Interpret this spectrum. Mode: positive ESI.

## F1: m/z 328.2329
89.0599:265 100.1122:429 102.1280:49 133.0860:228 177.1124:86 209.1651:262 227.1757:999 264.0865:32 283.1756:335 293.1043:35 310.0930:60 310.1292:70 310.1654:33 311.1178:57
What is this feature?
Composition C14H34NO7+; not identified further. A better scan would help confirm this. Much of the strong signal is not assigned to this ion. Eluted at 2.9 min.

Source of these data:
Source given for the study: environmental samples
MS platform: Q Exactive
Run details: extract: PPL solid-phase extraction, methanol eluate; setting: dark incubation experiment; material: seawater dissolved organic matter extract
Project: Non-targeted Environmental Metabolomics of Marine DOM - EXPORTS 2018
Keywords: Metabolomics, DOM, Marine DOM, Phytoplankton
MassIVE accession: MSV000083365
